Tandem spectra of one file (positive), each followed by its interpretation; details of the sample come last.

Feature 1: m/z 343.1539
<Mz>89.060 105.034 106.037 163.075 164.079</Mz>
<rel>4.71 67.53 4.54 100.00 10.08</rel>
[M+H]+ of C20H22O5; best candidate, uncertain: Di(propylene glycol) dibenzoate, CC(COCC(C)OC(=O)c1ccccc1)OC(=O)c1ccccc1. Class: Benzene and substituted derivatives. Confidence 0.61. tR 4.4 min.
Chance of each structure for C20H22O5 [M+H]+: Di(propylene glycol) dibenzoate, CC(COCC(C)OC(=O)c1ccccc1)OC(=O)c1ccccc1: 0.61; 2-(2-benzoyloxypropoxy)propyl benzoate, CC(COC(=O)c1ccccc1)OCC(C)OC(=O)c1ccccc1: 0.11; 3-(3-benzoyloxypropoxy)propyl benzoate, O=C(OCCCOCCCOC(=O)c1ccccc1)c1ccccc1: 0.10; 2-(1-benzoyloxypropan-2-yloxy)propyl benzoate, CC(COC(=O)c1ccccc1)OC(C)COC(=O)c1ccccc1: 0.09; none of these: 0.09
Peak assignments: 163.075: C10H11O2+ (C10H12O3 lost); 105.034: C7H5O+

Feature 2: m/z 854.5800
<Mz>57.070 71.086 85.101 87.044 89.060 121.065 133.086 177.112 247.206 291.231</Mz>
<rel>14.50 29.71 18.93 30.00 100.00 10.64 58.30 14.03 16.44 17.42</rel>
[M+NH4]+ of C43H80O15; a weak lead is CCCCCCCCCc1ccc(OCCOCCOCCOCCOCCOCCOCCOCCOCCOCCOCCOCCOCCOCCO)cc1 or something close to it. Class: Phenol ethers. Confidence 0.52. tR 4.4 min.
Chance of each structure for C43H80O15 [M+NH4]+: CCCCCCCCCc1ccc(OCCOCCOCCOCCOCCOCCOCCOCCOCCOCCOCCOCCOCCOCCO)cc1: 0.33; CCC(C)CCC(CC)c1ccc(OCCOCCOCCOCCOCCOCCOCCOCCOCCOCCOCCOCCOCCOCCO)cc1: 0.06; CCCCCCC(C)(C)c1ccc(OCCOCCOCCOCCOCCOCCOCCOCCOCCOCCOCCOCCOCCOCCO)cc1: 0.04; none of these: 0.57
Peak assignments: 291.231: C19H31O2+; 247.206: C17H27O+; 177.112: C8H17O4+; 133.086: C6H13O3+; 121.065: C8H9O+; 89.060: C4H9O2+; 87.044: C4H7O2+; 85.101: C6H13+; 71.086: C5H11+; 57.070: C4H9+

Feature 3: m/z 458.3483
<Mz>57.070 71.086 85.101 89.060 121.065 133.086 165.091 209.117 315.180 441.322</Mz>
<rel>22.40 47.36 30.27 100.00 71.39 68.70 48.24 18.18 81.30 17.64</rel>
[M+NH4]+ of C25H44O6; a weak lead is CCCCCCCCCc1ccc(OCCOCCOCCOCCOCCO)cc1 or something close to it. Class: Benzene and substituted derivatives. Confidence 0.51. tR 4.5 min.
Chance of each structure for C25H44O6 [M+NH4]+: CCCCCCC(C)(C)c1ccc(OCCOCCOCCOCCOCCO)cc1: 0.28; CCCCCCCCCc1ccc(OCCOCCOCCOCCOCCO)cc1: 0.14; none of these: 0.58
Peak assignments: 441.322: C25H45O6+ (NH3 lost); 315.180: C16H27O6+ (C9H21N lost); 209.117: C12H17O3+; 165.091: C10H13O2+; 121.065: C8H9O+; 85.101: C6H13+; 71.086: C5H11+; 57.070: C4H9+

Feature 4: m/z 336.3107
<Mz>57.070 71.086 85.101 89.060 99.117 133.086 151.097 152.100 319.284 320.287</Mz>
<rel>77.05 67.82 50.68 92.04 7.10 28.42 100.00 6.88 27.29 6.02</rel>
Likely Triethylene Glycol Monododecyl Ether, CCCCCCCCCCCCOCCOCCOCCO or a close isomer (C18H38O4, [M+NH4]+). Class: Organooxygen compounds. Confidence 0.79. tR 4.4 min.
Chance of each structure for C18H38O4 [M+NH4]+: Triethylene Glycol Monododecyl Ether, CCCCCCCCCCCCOCCOCCOCCO: 0.79; 2-[2-[2-(10-methylundecoxy)ethoxy]ethoxy]ethanol, CC(C)CCCCCCCCCOCCOCCOCCO: 0.03; none of these: 0.18
Peak assignments: 319.284: C18H39O4+ (NH3 lost); 151.097: C6H15O4+ (C12H27N lost); 99.117: C7H15+; 85.101: C6H13+; 71.086: C5H11+; 57.070: C4H9+

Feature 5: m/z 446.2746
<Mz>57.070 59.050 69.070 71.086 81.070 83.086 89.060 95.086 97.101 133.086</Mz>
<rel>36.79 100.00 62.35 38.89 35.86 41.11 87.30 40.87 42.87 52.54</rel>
Best ion formula, uncertain: C22H40NO8+. Confidence 0.68. tR 4.4 min.
Peak assignments: 133.086: C6H13O3+; 97.101: C7H13+; 95.086: C7H11+; 89.060: C4H9O2+; 83.086: C6H11+; 81.070: C6H9+; 71.086: C5H11+; 69.070: C5H9+; 59.050: C3H7O+; 57.070: C4H9+

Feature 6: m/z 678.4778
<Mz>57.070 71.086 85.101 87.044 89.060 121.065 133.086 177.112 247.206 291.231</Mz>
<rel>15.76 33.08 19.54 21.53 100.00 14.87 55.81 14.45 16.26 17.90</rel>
[M+NH4]+ of C35H64O11; a weak lead is CCCCCCCCCc1ccc(OCCOCCOCCOCCOCCOCCOCCOCCOCCOCCO)cc1 or something close to it. Confidence 0.52. tR 4.5 min.
Chance of each structure for C35H64O11 [M+NH4]+: CCCCCCCCCc1ccc(OCCOCCOCCOCCOCCOCCOCCOCCOCCOCCO)cc1: 0.18; CCCCCCC(C)(C)c1ccc(OCCOCCOCCOCCOCCOCCOCCOCCOCCOCCO)cc1: 0.14; CC(C)CC(C)CC(C)c1ccc(OCCOCCOCCOCCOCCOCCOCCOCCOCCOCCO)cc1: 0.06; none of these: 0.62
Peak assignments: 291.231: C19H31O2+; 247.206: C17H27O+; 177.112: C8H17O4+; 133.086: C6H13O3+; 121.065: C8H9O+; 89.060: C4H9O2+; 87.044: C4H7O2+; 85.101: C6H13+; 71.086: C5H11+; 57.070: C4H9+

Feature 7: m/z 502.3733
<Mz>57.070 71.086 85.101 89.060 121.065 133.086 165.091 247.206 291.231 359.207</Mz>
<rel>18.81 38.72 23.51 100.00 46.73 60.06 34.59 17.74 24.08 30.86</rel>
[M+NH4]+ of C27H48O7; a weak lead is CCCCCCCCCc1ccc(OCCOCCOCCOCCOCCOCCO)cc1 or something close to it. Class: Benzene and substituted derivatives. Confidence 0.51. tR 4.5 min.
Chance of each structure for C27H48O7 [M+NH4]+: CCCCCCC(C)(C)c1ccc(OCCOCCOCCOCCOCCOCCO)cc1: 0.21; CCCCCCCCCc1ccc(OCCOCCOCCOCCOCCOCCO)cc1: 0.14; none of these: 0.65
Peak assignments: 359.207: C18H31O7+ (C9H21N lost); 247.206: C17H27O+; 165.091: C10H13O2+; 121.065: C8H9O+; 85.101: C6H13+; 71.086: C5H11+; 57.070: C4H9+

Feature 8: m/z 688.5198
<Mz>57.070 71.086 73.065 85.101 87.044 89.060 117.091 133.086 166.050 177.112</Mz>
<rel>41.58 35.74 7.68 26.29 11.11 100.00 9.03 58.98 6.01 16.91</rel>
[M+NH4]+ of C34H70O12; a weak lead is CCCCCCCCCCCCOCCOCCOCCOCCOCCOCCOCCOCCOCCOCCOCCO or something close to it. Class: Organooxygen compounds. Confidence 0.57. tR 4.4 min.
Chance of each structure for C34H70O12 [M+NH4]+: CCCCCCCCCCCCOCCOCCOCCOCCOCCOCCOCCOCCOCCOCCOCCO: 0.57; none of these: 0.43
Peak assignments: 177.112: C8H17O4+; 166.050: C8H8NO3+; 133.086: C6H13O3+; 117.091: C6H13O2+; 89.060: C4H9O2+; 87.044: C4H7O2+; 85.101: C6H13+; 73.065: C4H9O+; 71.086: C5H11+; 57.070: C4H9+

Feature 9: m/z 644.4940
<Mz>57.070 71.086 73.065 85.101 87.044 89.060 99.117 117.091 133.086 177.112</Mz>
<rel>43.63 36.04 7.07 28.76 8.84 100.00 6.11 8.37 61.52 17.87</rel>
[M+NH4]+ of C32H66O11; a weak lead is CCCCCCCCCCCCOCCOCCOCCOCCOCCOCCOCCOCCOCCOCCO or something close to it. Class: Organooxygen compounds. Confidence 0.54. tR 4.4 min.
Chance of each structure for C32H66O11 [M+NH4]+: CCCCCCCCCCCCOCCOCCOCCOCCOCCOCCOCCOCCOCCOCCO: 0.54; none of these: 0.46
Peak assignments: 177.112: C8H17O4+; 133.086: C6H13O3+; 117.091: C6H13O2+; 99.117: C7H15+; 89.060: C4H9O2+; 87.044: C4H7O2+; 85.101: C6H13+; 73.065: C4H9O+; 71.086: C5H11+; 57.070: C4H9+

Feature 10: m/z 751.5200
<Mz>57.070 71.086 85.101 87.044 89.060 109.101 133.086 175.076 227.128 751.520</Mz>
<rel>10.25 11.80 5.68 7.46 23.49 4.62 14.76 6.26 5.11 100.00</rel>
By mass alone: 109.101 C8H13+, 89.060 C4H9O2+, 87.044 C4H7O2+, 85.101 C6H13+, 71.086 C5H11+, 57.070 C4H9+. Possible markers: 89.060 (polyethylene glycol unit). Ranked ion formulas (unconfirmed): C39H75O13+, score 0.11. tR 4.5 min.

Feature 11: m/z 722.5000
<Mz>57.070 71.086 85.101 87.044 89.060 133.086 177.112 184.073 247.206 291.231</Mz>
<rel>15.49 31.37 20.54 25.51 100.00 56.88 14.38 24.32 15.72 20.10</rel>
[M+NH4]+ of C37H68O12; a weak lead is CCCCCCCCCc1ccc(OCCOCCOCCOCCOCCOCCOCCOCCOCCOCCOCCO)cc1 or something close to it. Class: Phenol ethers. Confidence 0.52. tR 4.4 min.
Chance of each structure for C37H68O12 [M+NH4]+: CCCCCCCCCc1ccc(OCCOCCOCCOCCOCCOCCOCCOCCOCCOCCOCCO)cc1: 0.37; CCCCCCC(C)(C)c1ccc(OCCOCCOCCOCCOCCOCCOCCOCCOCCOCCOCCO)cc1: 0.11; CCC(C)CCC(CC)c1ccc(OCCOCCOCCOCCOCCOCCOCCOCCOCCOCCOCCO)cc1: 0.06; none of these: 0.46
Peak assignments: 291.231: C19H31O2+; 247.206: C17H27O+; 184.073: C9H12O4+•; 177.112: C8H17O4+; 133.086: C6H13O3+; 89.060: C4H9O2+; 87.044: C4H7O2+; 85.101: C6H13+; 71.086: C5H11+; 57.070: C4H9+

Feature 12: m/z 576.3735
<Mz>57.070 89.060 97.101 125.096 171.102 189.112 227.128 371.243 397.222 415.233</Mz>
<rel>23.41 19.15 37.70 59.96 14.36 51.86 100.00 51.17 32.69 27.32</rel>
Best ion formula, uncertain: C29H54NO10+. tR 4.4 min.
Peak assignments: 415.233: C21H35O8+ (C8H19NO2 lost); 371.243: C20H35O6+; 227.128: C12H19O4+; 189.112: C9H17O4+; 171.102: C9H15O3+; 125.096: C8H13O+; 97.101: C7H13+; 89.060: C4H9O2+; 57.070: C4H9+

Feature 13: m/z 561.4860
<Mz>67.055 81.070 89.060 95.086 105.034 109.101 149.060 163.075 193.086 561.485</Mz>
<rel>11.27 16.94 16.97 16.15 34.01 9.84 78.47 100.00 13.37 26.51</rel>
Best ion formula, uncertain: C36H65O4+. Confidence 0.56. tR 4.4 min.
Peak assignments: 561.485: C36H65O4+ precursor; 193.086: C11H13O3+; 163.075: C10H11O2+; 149.060: C9H9O2+; 109.101: C8H13+; 105.034: C7H5O+; 95.086: C7H11+; 81.070: C6H9+; 67.055: C5H7+

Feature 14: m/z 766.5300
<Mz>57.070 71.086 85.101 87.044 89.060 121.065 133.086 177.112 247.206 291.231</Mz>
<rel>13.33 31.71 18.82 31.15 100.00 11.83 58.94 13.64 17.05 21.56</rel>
[M+NH4]+ of C39H72O13; a weak lead is CCCCCCCCCc1ccc(OCCOCCOCCOCCOCCOCCOCCOCCOCCOCCOCCOCCO)cc1 or something close to it. Confidence 0.52. tR 4.4 min.
Chance of each structure for C39H72O13 [M+NH4]+: CCCCCCCCCc1ccc(OCCOCCOCCOCCOCCOCCOCCOCCOCCOCCOCCOCCO)cc1: 0.33; CCCCCCC(C)(C)c1ccc(OCCOCCOCCOCCOCCOCCOCCOCCOCCOCCOCCOCCO)cc1: 0.04; none of these: 0.63
Peak assignments: 291.231: C19H31O2+; 247.206: C17H27O+; 177.112: C8H17O4+; 133.086: C6H13O3+; 121.065: C8H9O+; 89.060: C4H9O2+; 87.044: C4H7O2+; 85.101: C6H13+; 71.086: C5H11+; 57.070: C4H9+

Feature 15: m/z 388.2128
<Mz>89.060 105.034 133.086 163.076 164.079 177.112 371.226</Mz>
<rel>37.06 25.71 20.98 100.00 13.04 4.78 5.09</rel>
Best ion formula, uncertain: C22H30NO5+. Confidence 0.71. tR 4.3 min.
Peak assignments: 163.076: C10H11O2+; 105.034: C7H5O+

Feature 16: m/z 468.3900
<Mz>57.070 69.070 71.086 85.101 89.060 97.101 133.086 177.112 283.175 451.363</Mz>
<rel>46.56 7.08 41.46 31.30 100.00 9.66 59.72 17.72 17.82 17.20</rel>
[M+NH4]+ of C24H50O7; a weak lead is Hexaethylene glycol monododecyl ether, CCCCCCCCCCCCOCCOCCOCCOCCOCCOCCO or something close to it. Class: Organooxygen compounds. Confidence 0.57. tR 4.4 min.
Chance of each structure for C24H50O7 [M+NH4]+: Hexaethylene glycol monododecyl ether, CCCCCCCCCCCCOCCOCCOCCOCCOCCOCCO: 0.57; none of these: 0.43
Peak assignments: 451.363: C24H51O7+ (NH3 lost); 283.175: C12H27O7+ (C12H27N lost); 97.101: C7H13+; 85.101: C6H13+; 71.086: C5H11+; 69.070: C5H9+; 57.070: C4H9+

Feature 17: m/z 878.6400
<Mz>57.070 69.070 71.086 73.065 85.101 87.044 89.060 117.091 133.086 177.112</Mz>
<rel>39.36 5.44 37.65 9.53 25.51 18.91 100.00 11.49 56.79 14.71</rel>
[M+NH4]+ of C43H88O16; a weak lead is CCCCCCCCCCCCCOCCOCCOCCOCCOCCOCCOCCOCCOCCOCCOCCOCCOCCOCCOCCO or something close to it. Class: Organooxygen compounds. Confidence 0.51. tR 4.5 min.
Chance of each structure for C43H88O16 [M+NH4]+: CCCCCCCCCCCCCOCCOCCOCCOCCOCCOCCOCCOCCOCCOCCOCCOCCOCCOCCOCCO: 0.28; CC(C)CCCCCCCCCCOCCOCCOCCOCCOCCOCCOCCOCCOCCOCCOCCOCCOCCOCCOCCO: 0.07; none of these: 0.65
Peak assignments: 177.112: C8H17O4+; 133.086: C6H13O3+; 117.091: C6H13O2+; 89.060: C4H9O2+; 87.044: C4H7O2+; 85.101: C6H13+; 73.065: C4H9O+; 71.086: C5H11+; 69.070: C5H9+; 57.070: C4H9+

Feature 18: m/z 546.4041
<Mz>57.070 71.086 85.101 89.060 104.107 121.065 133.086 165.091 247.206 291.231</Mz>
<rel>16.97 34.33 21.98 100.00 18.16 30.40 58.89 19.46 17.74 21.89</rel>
[M+NH4]+ of C29H52O8; a weak lead is CCCCCCCCCc1ccc(OCCOCCOCCOCCOCCOCCOCCO)cc1 or something close to it. Class: Benzene and substituted derivatives. Confidence 0.52. tR 4.5 min.
Chance of each structure for C29H52O8 [M+NH4]+: CCCCCCCCCc1ccc(OCCOCCOCCOCCOCCOCCOCCO)cc1: 0.22; CCCCCCC(C)(C)c1ccc(OCCOCCOCCOCCOCCOCCOCCO)cc1: 0.18; none of these: 0.60
Peak assignments: 291.231: C19H31O2+; 247.206: C17H27O+; 165.091: C10H13O2+; 121.065: C8H9O+; 85.101: C6H13+; 71.086: C5H11+; 57.070: C4H9+

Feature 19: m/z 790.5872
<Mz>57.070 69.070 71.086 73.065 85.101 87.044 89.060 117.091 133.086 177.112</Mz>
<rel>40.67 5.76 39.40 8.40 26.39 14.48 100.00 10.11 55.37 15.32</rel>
C39H84NO14+; most likely C39H80O14 as [M+NH4]+. No structure assigned. Class: Organooxygen compounds. Confidence 0.90. tR 4.5 min.
Chance of each structure for C39H80O14 [M+NH4]+: CCCCCCCCCCCCCOCCOCCOCCOCCOCCOCCOCCOCCOCCOCCOCCOCCOCCO: 0.26; CC(C)CCCCCCCCCCOCCOCCOCCOCCOCCOCCOCCOCCOCCOCCOCCOCCOCCO: 0.05; none of these: 0.69
Peak assignments: 177.112: C8H17O4+; 133.086: C6H13O3+; 117.091: C6H13O2+; 89.060: C4H9O2+; 87.044: C4H7O2+; 85.101: C6H13+; 73.065: C4H9O+; 71.086: C5H11+; 69.070: C5H9+; 57.070: C4H9+

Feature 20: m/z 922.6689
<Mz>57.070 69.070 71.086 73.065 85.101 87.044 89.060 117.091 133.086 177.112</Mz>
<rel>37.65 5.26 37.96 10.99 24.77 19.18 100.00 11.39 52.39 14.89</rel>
[M+NH4]+ of C45H92O17; a weak lead is CCCCCCCCCCCCCOCCOCCOCCOCCOCCOCCOCCOCCOCCOCCOCCOCCOCCOCCOCCOCCO or something close to it. Confidence 0.51. tR 4.5 min.
Chance of each structure for C45H92O17 [M+NH4]+: CCCCCCCCCCCCCOCCOCCOCCOCCOCCOCCOCCOCCOCCOCCOCCOCCOCCOCCOCCOCCO: 0.33; CC(C)CCCCCCCCCCOCCOCCOCCOCCOCCOCCOCCOCCOCCOCCOCCOCCOCCOCCOCCOCCO: 0.09; none of these: 0.58
Peak assignments: 177.112: C8H17O4+; 133.086: C6H13O3+; 117.091: C6H13O2+; 89.060: C4H9O2+; 87.044: C4H7O2+; 85.101: C6H13+; 73.065: C4H9O+; 71.086: C5H11+; 69.070: C5H9+; 57.070: C4H9+

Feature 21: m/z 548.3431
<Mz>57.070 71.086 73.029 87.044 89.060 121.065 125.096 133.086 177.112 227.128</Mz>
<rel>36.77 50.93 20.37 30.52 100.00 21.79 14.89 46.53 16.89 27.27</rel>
C27H50NO10+; most likely C27H46O10 as [M+NH4]+. No structure assigned. Confidence 0.71. tR 4.2 min.
Peak assignments: 227.128: C12H19O4+; 177.112: C8H17O4+; 133.086: C6H13O3+; 125.096: C8H13O+; 121.065: C8H9O+; 89.060: C4H9O2+; 87.044: C4H7O2+; 73.029: C3H5O2+; 71.086: C5H11+; 57.070: C4H9+

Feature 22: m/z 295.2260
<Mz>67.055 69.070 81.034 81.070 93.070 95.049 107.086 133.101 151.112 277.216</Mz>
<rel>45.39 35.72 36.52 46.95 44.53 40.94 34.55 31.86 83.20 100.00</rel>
A weak lead: FA 18:3;O, C18H30O3, [M+H]+. Confidence 0.56. tR 4.3 min.
Peak assignments: 277.216: C18H29O2+ (H2O lost); 151.112: C10H15O+ (C8H16O2 lost); 133.101: C10H13+ (C8H18O3 lost); 107.086: C8H11+ (C10H20O3 lost); 95.049: C6H7O+; 93.070: C7H9+; 81.070: C6H9+; 81.034: C5H5O+; 69.070: C5H9+; 67.055: C5H7+

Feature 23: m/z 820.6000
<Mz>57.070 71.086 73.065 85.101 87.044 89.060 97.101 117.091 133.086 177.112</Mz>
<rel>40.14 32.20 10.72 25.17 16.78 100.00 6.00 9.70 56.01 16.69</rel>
C40H86NO15+; most likely C40H82O15 as [M+NH4]+. No structure assigned. Confidence 0.88. tR 4.4 min.
Chance of each structure for C40H82O15 [M+NH4]+: CCCCCCCCCCCCOCCOCCOCCOCCOCCOCCOCCOCCOCCOCCOCCOCCOCCOCCO: 0.42; none of these: 0.58
Peak assignments: 177.112: C8H17O4+; 133.086: C6H13O3+; 117.091: C6H13O2+; 97.101: C7H13+; 89.060: C4H9O2+; 87.044: C4H7O2+; 85.101: C6H13+; 73.065: C4H9O+; 71.086: C5H11+; 57.070: C4H9+

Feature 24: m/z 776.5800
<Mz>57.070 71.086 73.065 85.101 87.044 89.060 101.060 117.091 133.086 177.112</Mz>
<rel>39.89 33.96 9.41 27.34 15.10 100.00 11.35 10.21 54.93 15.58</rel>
C38H82NO14+; most likely C38H78O14 as [M+NH4]+. No structure assigned. Class: Organooxygen compounds. Confidence 0.85. tR 4.4 min.
Chance of each structure for C38H78O14 [M+NH4]+: CCCCCCCCCCCCOCCOCCOCCOCCOCCOCCOCCOCCOCCOCCOCCOCCOCCO: 0.30; none of these: 0.70
Peak assignments: 177.112: C8H17O4+; 133.086: C6H13O3+; 117.091: C6H13O2+; 101.060: C5H9O2+; 89.060: C4H9O2+; 87.044: C4H7O2+; 85.101: C6H13+; 73.065: C4H9O+; 71.086: C5H11+; 57.070: C4H9+

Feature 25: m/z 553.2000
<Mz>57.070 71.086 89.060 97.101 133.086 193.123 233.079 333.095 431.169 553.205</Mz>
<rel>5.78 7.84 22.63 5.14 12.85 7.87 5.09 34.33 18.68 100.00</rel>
By mass alone: 97.101 C7H13+, 89.060 C4H9O2+, 71.086 C5H11+, 57.070 C4H9+. Possible markers: 89.060 (polyethylene glycol unit). tR 4.3 min.

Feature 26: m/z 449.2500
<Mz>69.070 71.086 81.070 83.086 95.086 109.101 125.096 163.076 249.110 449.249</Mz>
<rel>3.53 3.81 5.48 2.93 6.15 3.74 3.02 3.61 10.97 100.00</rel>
C23H38NaO7+; most likely C23H38O7 as [M+Na]+. No structure assigned. Another ion of the same compound would help confirm this. Confidence 0.87. tR 4.2 min.
Peak assignments: 449.249: C23H38NaO7+ precursor; 249.110: C12H18NaO4+; 163.076: C10H11O2+; 125.096: C8H13O+; 109.101: C8H13+; 95.086: C7H11+; 83.086: C6H11+; 81.070: C6H9+; 71.086: C5H11+; 69.070: C5H9+

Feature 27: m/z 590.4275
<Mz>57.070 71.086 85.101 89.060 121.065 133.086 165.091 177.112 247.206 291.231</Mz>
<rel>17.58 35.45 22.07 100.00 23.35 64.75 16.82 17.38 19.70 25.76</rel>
[M+NH4]+ of C31H56O9; a weak lead is CCCCCCCCCc1ccc(OCCOCCOCCOCCOCCOCCOCCOCCO)cc1 or something close to it. Class: Phenol ethers. Confidence 0.52. tR 4.5 min.
Chance of each structure for C31H56O9 [M+NH4]+: CCCCCCCCCc1ccc(OCCOCCOCCOCCOCCOCCOCCOCCO)cc1: 0.30; CCCCCCC(C)(C)c1ccc(OCCOCCOCCOCCOCCOCCOCCOCCO)cc1: 0.20; none of these: 0.50
Peak assignments: 291.231: C19H31O2+; 247.206: C17H27O+; 165.091: C10H13O2+; 121.065: C8H9O+; 85.101: C6H13+; 71.086: C5H11+; 57.070: C4H9+

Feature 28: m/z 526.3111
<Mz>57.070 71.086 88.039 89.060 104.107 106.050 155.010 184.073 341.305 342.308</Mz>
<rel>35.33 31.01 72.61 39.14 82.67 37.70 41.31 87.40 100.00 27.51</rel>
A weak lead: LPS 18:0, C24H48NO9P, [M+H]+. This scan alone may not settle the call. Confidence 0.62. tR 4.5 min.
Peak assignments: 341.305: C21H41O3+ (C3H8NO6P lost); 184.073: C5H15NO4P+; 155.010: C3H8O5P+; 106.050: C3H8NO3+; 104.107: C5H14NO+; 89.060: C4H9O2+; 88.039: C3H6NO2+; 71.086: C5H11+; 57.070: C4H9+

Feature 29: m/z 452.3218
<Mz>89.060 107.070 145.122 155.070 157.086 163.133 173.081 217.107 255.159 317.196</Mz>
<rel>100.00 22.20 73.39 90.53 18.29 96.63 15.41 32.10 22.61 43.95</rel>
Likely Bis[2-(2-butoxyethoxy)ethyl] hexandioate, CCCCOCCOCCOC(=O)CCCCC(=O)OCCOCCOCCCC (C22H42O8, [M+NH4]+). Confidence 0.71. tR 4.2 min.
Chance of each structure for C22H42O8 [M+NH4]+: Bis[2-(2-butoxyethoxy)ethyl] hexandioate, CCCCOCCOCCOC(=O)CCCCC(=O)OCCOCCOCCCC: 0.71; bis[2-(2-butoxyethoxy)ethyl] 2-propylpropanedioate, CCCCOCCOCCOC(=O)C(CCC)C(=O)OCCOCCOCCCC: 0.03; none of these: 0.26
Peak assignments: 217.107: C10H17O5+; 173.081: C8H13O4+; 163.133: C8H19O3+ (*OCCOCCOCCCC); 157.086: C8H13O3+; 155.070: C8H11O3+; 145.122: C8H17O2+ (*CCOCCOCCCC); 107.070: C4H11O3+; 89.060: C4H9O2+

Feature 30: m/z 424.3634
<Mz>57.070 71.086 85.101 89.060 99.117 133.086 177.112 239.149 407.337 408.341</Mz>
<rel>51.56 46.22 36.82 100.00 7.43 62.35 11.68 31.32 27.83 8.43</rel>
[M+NH4]+ of C22H46O6; a weak lead is Laureth-5, CCCCCCCCCCCCOCCOCCOCCOCCOCCO or something close to it. Class: Organooxygen compounds. Confidence 0.69. tR 4.4 min.
Chance of each structure for C22H46O6 [M+NH4]+: Laureth-5, CCCCCCCCCCCCOCCOCCOCCOCCOCCO: 0.69; CCCCCC(C)CCCCCOCCOCCOCCOCCOCCO: 0.07; CCCCCCCCC(C)CCOCCOCCOCCOCCOCCO: 0.06; CCCCCCC(C)CCCCOCCOCCOCCOCCOCCO: 0.03; none of these: 0.15
Peak assignments: 407.337: C22H47O6+ (NH3 lost); 239.149: C10H23O6+ (C12H27N lost); 99.117: C7H15+; 85.101: C6H13+; 71.086: C5H11+; 57.070: C4H9+

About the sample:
Organism or sample type: Homo sapiens
Mass spectrometer: Q Exactive
Extract: ethanol-water (9:1)
Method: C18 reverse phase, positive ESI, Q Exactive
Time: day 2
MassIVE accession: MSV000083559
